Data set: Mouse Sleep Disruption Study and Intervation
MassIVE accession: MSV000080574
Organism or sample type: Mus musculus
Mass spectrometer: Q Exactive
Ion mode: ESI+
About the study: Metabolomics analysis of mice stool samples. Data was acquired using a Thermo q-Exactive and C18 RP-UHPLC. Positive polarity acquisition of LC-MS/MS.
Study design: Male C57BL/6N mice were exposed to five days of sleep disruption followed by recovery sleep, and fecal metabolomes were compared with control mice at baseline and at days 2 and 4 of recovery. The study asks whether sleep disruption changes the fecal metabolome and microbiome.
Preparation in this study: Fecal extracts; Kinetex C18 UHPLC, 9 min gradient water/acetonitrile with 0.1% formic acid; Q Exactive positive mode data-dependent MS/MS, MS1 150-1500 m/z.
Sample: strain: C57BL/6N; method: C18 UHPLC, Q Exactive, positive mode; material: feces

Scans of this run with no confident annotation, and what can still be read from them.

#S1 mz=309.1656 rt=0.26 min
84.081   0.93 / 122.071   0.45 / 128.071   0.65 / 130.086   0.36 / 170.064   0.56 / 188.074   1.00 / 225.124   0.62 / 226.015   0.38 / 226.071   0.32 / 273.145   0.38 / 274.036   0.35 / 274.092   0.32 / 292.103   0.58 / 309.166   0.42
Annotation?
The ion is C12H25N2O7+. Class: Carboxylic acids and derivatives. A better scan would help confirm this.
Annotated peaks: 84.081 = C5H10N+; 128.071 = C6H10NO2+; 130.086 = C6H12NO2+; 225.124 = C11H17N2O3+ (CH8O4 lost); 273.145 = C12H21N2O5+ (2 H2O lost); 309.166 = C12H25N2O7+ (precursor)

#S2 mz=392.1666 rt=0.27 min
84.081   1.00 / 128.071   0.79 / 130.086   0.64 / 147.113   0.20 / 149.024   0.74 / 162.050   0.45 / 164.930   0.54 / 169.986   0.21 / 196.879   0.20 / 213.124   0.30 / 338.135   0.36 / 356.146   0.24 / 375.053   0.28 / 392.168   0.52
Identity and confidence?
Ion C15H26N3O9+, likely [M+H]+ of C15H25N3O9; structure open. Class: Carboxylic acids and derivatives. A better scan would help confirm this.
Annotated peaks: 84.081 = C5H10N+; 128.071 = C6H10NO2+; 130.086 = C6H12NO2+; 147.113 = C6H15N2O2+; 149.024 = C8H5O3+; 162.050 = C4H8N3O4+; 213.124 = C10H17N2O3+; 338.135 = C15H20N3O6+ (3 H2O lost); 356.146 = C15H22N3O7+ (2 H2O lost); 392.168 = C15H26N3O9+ (precursor)

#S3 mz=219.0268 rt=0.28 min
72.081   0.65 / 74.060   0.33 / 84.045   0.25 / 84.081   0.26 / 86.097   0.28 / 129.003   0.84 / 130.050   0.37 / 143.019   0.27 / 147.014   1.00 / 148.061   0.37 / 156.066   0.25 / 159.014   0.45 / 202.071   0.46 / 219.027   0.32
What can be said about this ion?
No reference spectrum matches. No confident formula. Small ions: 130.050 C5H8NO3+, 84.045 C4H6NO+, 74.060 C3H8NO+. Commonly read as 84.045 (glutamate or glutamine fragment), though other structures fit.
